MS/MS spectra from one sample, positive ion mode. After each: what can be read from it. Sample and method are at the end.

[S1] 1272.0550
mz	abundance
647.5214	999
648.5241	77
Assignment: Best ion formula, uncertain: C76H144NaO12+. This ion alone may not settle the call. Some main peaks are unassigned, so the spectrum may be mixed. tR 8.7 min. Collision energy 23.

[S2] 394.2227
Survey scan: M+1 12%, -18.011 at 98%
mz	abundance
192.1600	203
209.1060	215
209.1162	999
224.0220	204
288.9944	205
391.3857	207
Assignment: Best ion formula, uncertain: C21H32NO6+. A better scan would help confirm this. Estimated probability 0.87. tR 8.7 min. Collision energy 23.
Assigned peaks: 192.1600: C9H22NO3+ | 209.1162: C12H17O3+
Chance of each structure for C21H28O6 [M+NH4]+: Bisphenol A bis(2,3-dihydroxypropyl) ether, CC(C)(c1ccc(OCC(O)CO)cc1)c1ccc(OCC(O)CO)cc1: 0.12 | other: 0.88

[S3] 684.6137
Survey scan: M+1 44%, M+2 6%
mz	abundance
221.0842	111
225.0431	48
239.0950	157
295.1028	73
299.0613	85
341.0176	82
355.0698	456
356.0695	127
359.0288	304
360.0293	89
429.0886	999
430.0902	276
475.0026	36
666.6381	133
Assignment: Reads as siloxane background ion. Estimated probability 0.95. tR 8.7 min. Collision energy 23.

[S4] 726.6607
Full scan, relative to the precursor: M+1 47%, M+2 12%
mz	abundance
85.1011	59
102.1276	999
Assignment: Best ion formula, uncertain: C44H88NO6+. Estimated probability 0.82. tR 8.7 min. Collision energy 23.
Assigned peaks: 85.1011: C6H13+ | 102.1276: C6H16N+

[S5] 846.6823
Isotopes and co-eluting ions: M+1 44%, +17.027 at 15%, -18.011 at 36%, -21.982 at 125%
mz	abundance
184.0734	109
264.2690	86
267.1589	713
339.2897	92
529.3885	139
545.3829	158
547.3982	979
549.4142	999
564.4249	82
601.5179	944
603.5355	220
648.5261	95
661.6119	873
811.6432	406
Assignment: Neutral losses: H2O + NH3 to 811.6432. tR 8.7 min. Collision energy 23.

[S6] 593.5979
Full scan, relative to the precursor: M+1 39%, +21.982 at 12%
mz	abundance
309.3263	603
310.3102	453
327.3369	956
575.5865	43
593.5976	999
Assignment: Tentatively CCCCCCCCCCCCCCCCCC(=O)NCCNC(=O)CCCCCCCCCCCCCCCCC or a related isomer (C38H76N2O2, [M+H]+). Estimated probability 0.67. tR 8.7 min. Collision energy 23.
Assigned peaks: 309.3263: C20H41N2+ | 310.3102: C20H40NO+ | 327.3369: C20H43N2O+ | 575.5865: C38H75N2O+ loss of H2O | 593.5976: C38H77N2O2+ (precursor)
Chance of each structure for C38H76N2O2 [M+H]+: CCCCCCCCCCCCCCCCCC(=O)NCCNC(=O)CCCCCCCCCCCCCCCCC: 0.67 | other: 0.33

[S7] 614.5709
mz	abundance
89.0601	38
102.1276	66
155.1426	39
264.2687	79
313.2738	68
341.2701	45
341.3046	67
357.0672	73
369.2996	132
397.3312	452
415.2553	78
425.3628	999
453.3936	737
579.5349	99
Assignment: The ion is C37H76NO5+. A better scan would help confirm this. Some main peaks are unassigned, so the spectrum may be mixed. The spectrum may be mixed. tR 8.8 min. Collision energy 23.

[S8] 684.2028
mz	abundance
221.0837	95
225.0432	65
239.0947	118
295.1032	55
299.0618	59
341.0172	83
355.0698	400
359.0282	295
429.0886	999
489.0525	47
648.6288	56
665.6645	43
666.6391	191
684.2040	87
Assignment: Reads as siloxane background ion. Estimated probability 0.95. The spectrum may be mixed. tR 8.8 min. Collision energy 23.

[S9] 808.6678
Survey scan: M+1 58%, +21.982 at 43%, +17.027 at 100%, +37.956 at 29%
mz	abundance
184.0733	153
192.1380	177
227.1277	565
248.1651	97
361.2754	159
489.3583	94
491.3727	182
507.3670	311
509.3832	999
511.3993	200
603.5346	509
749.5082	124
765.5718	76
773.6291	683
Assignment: Best ion formula, uncertain: C48H90NO8+. tR 8.8 min. Collision energy 23.
Assigned peaks: 184.0733: C9H12O4+• | 192.1380: C12H18NO+ | 227.1277: C12H19O4+ | 248.1651: C15H22NO2+ | 361.2754: C26H35N+• | 491.3727: C30H51O5+ | 507.3670: C30H51O6+ | 509.3832: C30H53O6+ | 511.3993: C30H55O6+ | 603.5346: C39H71O4+ | 773.6291: C48H85O7+ loss of H2O + NH3

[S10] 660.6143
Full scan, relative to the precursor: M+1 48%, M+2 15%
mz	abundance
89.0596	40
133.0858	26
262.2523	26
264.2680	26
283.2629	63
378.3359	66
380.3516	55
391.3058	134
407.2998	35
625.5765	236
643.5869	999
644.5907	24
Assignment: Reads as inorganic or metal-containing ion. Estimated probability 0.80. tR 8.8 min. Collision energy 23.

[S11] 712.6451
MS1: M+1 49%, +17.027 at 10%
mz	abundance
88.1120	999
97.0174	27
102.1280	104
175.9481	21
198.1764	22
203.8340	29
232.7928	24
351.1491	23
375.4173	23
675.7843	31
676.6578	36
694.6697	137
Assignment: Best ion formula, uncertain: C43H86NO6+. A better scan would help confirm this. Estimated probability 0.81. tR 8.8 min. Collision energy 23.

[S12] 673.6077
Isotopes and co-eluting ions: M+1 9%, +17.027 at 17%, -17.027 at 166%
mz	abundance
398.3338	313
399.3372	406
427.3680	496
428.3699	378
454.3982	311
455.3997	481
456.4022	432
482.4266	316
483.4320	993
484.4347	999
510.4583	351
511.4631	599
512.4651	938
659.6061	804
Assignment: The ion is C39H81N2O6+. This ion alone may not settle the call. tR 8.8 min. Collision energy 23.

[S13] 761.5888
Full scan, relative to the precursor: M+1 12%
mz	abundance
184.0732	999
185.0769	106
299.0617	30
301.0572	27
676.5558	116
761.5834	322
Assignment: Lipid PC 34:1 (C42H82NO8P, [M+H]+); chains and positions are not fixed. The selected precursor is its M+1 isotope peak. Estimated probability 0.90. tR 8.8 min. Collision energy 23.

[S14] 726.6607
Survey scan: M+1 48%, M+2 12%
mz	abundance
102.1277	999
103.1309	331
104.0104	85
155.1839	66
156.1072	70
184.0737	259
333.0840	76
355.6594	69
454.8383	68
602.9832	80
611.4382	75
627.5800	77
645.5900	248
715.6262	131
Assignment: Best ion formula, uncertain: C44H88NO6+. Estimated probability 0.87. tR 8.8 min. Collision energy 23.
Assigned peaks: 184.0737: C9H12O4+•

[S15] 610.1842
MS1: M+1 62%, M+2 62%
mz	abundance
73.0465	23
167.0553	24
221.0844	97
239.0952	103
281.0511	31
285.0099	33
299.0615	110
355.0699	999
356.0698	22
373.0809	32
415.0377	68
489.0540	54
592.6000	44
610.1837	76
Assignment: Reads as siloxane background ion. Estimated probability 0.95. tR 8.8 min. Collision energy 23.

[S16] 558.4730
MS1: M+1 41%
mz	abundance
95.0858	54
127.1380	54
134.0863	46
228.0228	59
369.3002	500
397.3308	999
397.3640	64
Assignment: Ion C32H64NO6+, likely [M+NH4]+ of C32H60O6; structure open. Estimated probability 0.74. tR 8.8 min. Collision energy 23.
Assigned peaks: 95.0858: C7H11+ | 369.3002: C22H41O4+ | 397.3308: C24H45O4+

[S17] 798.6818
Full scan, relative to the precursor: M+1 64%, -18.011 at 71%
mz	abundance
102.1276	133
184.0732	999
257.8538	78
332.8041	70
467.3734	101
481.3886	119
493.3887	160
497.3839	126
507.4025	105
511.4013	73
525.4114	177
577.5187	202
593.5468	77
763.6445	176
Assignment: Neutral losses: H2O + NH3 to 763.6445. tR 8.8 min. Collision energy 23.

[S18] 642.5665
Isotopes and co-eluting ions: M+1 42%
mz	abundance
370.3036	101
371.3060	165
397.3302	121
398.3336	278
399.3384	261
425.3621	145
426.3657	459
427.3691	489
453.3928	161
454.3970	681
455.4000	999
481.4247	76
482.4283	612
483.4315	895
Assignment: The ion is C38H76NO6+. A better scan would help confirm this. tR 8.9 min. Collision energy 23.

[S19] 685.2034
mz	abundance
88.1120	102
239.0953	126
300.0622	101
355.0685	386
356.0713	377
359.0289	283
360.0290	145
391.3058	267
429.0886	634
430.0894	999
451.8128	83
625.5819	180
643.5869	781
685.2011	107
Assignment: Reads as siloxane background ion. A better scan would help confirm this. Estimated probability 0.93. The spectrum may be mixed. tR 8.9 min. Collision energy 23.

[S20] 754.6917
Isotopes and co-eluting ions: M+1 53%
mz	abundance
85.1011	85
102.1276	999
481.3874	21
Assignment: Best ion formula, uncertain: C46H92NO6+. Estimated probability 0.83. tR 8.9 min. Collision energy 23.
Assigned peaks: 85.1011: C6H13+

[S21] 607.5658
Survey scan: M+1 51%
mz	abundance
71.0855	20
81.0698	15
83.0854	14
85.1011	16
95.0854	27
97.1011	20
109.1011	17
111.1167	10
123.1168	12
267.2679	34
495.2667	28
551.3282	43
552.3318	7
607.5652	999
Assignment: The ion is C39H75O4+. Estimated probability 0.93. tR 8.9 min. Collision energy 23.
Assigned peaks: 71.0855: C5H11+ | 81.0698: C6H9+ | 83.0854: C6H11+ | 85.1011: C6H13+ | 95.0854: C7H11+ | 97.1011: C7H13+ | 109.1011: C8H13+ | 111.1167: C8H15+ | 123.1168: C9H15+ | 267.2679: C18H35O+ | 607.5652: C39H75O4+ (precursor)

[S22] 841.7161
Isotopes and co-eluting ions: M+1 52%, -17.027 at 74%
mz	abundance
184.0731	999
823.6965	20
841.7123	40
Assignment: Tentatively the lipid SM 44:2;O2 (C49H97N2O6P, [M+H]+). Estimated probability 0.51. tR 8.9 min. Collision energy 23.
Assigned peaks: 184.0731: C5H15NO4P+ | 841.7123: C49H98N2O6P+ (precursor)

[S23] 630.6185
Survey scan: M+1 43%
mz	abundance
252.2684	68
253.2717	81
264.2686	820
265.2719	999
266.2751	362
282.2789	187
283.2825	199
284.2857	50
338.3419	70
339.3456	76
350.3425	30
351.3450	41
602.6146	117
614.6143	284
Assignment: The ion is C42H80NO2+. Some main peaks are unassigned, so the spectrum may be mixed. tR 8.9 min. Collision energy 23.

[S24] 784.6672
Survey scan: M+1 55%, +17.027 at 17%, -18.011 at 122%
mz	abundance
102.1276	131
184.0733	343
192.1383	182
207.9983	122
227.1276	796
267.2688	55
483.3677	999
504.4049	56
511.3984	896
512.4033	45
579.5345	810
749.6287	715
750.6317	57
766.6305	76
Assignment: Neutral losses: H2O + NH3 to 749.6287. tR 8.9 min. Collision energy 23.

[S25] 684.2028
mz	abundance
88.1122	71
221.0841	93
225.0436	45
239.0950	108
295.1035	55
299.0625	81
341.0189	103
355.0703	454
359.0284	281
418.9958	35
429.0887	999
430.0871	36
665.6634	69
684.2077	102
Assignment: Reads as siloxane background ion. Estimated probability 0.95. The spectrum may be mixed. tR 8.9 min. Collision energy 23.

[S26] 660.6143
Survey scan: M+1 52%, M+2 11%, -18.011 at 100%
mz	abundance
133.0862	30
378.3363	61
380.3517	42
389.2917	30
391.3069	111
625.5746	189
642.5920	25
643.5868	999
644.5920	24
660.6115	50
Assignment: Reads as inorganic or metal-containing ion. Estimated probability 0.80. tR 9.0 min. Collision energy 23.

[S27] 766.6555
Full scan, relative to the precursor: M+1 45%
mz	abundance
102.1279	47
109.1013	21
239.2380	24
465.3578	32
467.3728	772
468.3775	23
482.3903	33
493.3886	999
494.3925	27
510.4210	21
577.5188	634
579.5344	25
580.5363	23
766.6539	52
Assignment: Best ion formula, uncertain: C46H88NO7+. tR 9.0 min. Collision energy 23.
Assigned peaks: 467.3728: C28H51O5+ | 493.3886: C30H53O5+ | 577.5188: C37H69O4+ | 766.6539: C46H88NO7+ (precursor)

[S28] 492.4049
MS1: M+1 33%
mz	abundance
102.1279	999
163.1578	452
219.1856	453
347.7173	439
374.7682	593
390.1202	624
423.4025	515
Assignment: Best ion formula, uncertain: C30H54NO4+. A better scan would help confirm this. Some main peaks are unassigned, so the spectrum may be mixed. tR 9.0 min. Collision energy 23.

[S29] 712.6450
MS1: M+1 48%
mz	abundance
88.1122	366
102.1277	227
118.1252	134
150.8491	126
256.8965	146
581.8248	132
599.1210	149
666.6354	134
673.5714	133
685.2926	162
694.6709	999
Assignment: Best ion formula, uncertain: C43H86NO6+. Some main peaks are unassigned, so the spectrum may be mixed. tR 9.0 min. Collision energy 23.

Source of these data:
Organism or sample type: Homo sapiens
Acquired on: Thermo Orbitrap Exploris 240
Preparation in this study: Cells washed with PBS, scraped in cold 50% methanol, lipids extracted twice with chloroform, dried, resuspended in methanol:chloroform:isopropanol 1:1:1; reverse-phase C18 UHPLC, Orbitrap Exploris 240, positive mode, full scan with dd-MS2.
This injection: treatment: HCMV infection (TB40/E-GFP); material: cultured fibroblast cells; time: 72 hours post infection; strain: HFF-hTERT fibroblasts
Dataset: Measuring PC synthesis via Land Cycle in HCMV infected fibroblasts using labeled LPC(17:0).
